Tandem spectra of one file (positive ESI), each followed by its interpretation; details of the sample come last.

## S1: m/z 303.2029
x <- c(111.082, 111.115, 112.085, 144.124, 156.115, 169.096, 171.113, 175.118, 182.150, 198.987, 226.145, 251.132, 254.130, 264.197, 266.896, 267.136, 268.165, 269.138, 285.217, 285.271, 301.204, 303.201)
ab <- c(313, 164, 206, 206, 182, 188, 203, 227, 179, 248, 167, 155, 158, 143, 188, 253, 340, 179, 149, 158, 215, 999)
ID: Precursor loses H2O + NH3 to 268.165. By mass alone: 111.082 C7H11O+. Eluted at 1.9 min.

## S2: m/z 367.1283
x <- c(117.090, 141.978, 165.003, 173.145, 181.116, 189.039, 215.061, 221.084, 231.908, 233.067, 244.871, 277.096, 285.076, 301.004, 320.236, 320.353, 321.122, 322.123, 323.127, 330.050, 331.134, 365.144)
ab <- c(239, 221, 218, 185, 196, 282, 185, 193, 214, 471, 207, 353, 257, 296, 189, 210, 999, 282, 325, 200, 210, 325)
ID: Precursor loses CH2O2 to 321.122. Eluted at 2.2 min.

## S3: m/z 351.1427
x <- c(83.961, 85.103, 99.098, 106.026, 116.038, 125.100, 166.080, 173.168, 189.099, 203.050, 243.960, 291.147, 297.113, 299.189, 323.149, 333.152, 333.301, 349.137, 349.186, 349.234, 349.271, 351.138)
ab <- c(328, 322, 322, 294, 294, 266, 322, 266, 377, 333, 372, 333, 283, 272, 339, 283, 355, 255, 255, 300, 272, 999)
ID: Best ion formula, uncertain: C16H24NaO7+. Another ion of the same compound would help confirm this. Some main peaks are unassigned, so the spectrum may be mixed. Eluted at 2.6 min.

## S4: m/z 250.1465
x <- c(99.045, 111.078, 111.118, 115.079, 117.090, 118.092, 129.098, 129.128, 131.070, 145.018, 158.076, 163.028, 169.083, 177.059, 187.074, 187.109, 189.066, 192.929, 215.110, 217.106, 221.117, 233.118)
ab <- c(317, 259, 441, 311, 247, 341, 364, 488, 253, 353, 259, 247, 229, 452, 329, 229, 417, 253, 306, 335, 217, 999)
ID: Precursor loses NH3 to 233.118, H2O + NH3 to 215.110. By mass alone: 129.128 C8H17O+. Candidate ion formulas, none certain: C11H24NO3S+ (score 0.48, explains 42%). Eluted at 3.0 min.

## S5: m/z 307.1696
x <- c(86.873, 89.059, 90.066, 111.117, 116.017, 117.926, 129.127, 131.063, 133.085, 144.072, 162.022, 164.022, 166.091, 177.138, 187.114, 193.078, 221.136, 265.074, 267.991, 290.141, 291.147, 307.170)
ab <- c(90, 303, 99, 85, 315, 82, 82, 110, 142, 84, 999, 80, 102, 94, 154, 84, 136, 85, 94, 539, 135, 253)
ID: Precursor loses NH3 to 290.141. Candidate ion formulas, none certain: C13H27N2O4S+ (score 0.58, explains 80%). Top candidate: [M+H]+ of C13H26N2O4S. Assuming C13H27N2O4S+: fragments: 290.141 C13H24NO4S+, 193.078 C10H13N2S+, 187.114 C10H19OS+, 177.138 C11H17N2+, 166.091 C6H16NO2S+, 162.022 C5H8NO3S+, 133.085 C6H13O3+, 131.063 C5H11N2S+, 129.127 C8H17O+, 116.017 C4H6NOS+, 111.117 C8H15+, 89.059 C4H9O2+. Eluted at 3.0 min.

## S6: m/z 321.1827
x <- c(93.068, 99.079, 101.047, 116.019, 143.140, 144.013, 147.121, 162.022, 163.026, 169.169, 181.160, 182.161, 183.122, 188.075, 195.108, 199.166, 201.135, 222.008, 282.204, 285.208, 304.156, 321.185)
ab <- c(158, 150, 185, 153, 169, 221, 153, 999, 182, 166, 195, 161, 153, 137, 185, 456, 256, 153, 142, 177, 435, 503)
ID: Precursor loses NH3 to 304.156, HCl to 285.208. By mass alone: 169.169 C10H21N2+. Eluted at 3.4 min.

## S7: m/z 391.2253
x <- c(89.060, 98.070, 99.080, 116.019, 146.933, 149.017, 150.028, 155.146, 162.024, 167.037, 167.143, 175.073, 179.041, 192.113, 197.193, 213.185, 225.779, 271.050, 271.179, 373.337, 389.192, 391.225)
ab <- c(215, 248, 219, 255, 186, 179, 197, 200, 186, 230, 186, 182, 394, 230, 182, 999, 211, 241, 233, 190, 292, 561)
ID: By mass alone: 89.060 C4H9O2+. Eluted at 3.5 min.

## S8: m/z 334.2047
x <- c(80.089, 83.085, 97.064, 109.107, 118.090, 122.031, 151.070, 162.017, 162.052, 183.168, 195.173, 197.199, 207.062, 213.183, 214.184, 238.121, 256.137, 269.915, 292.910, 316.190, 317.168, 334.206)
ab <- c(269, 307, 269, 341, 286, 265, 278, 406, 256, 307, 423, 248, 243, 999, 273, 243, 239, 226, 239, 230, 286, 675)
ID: By mass alone: 83.085 C6H11+. Eluted at 3.7 min.

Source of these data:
Organism or sample type: Homo sapiens
MS platform: maXis
Time: week 4
Treatment: common beauty products applied
Method: C18 positive ESI, maXis Q-TOF
Clinical group: healthy
Material: skin swab, Armpit
Dataset: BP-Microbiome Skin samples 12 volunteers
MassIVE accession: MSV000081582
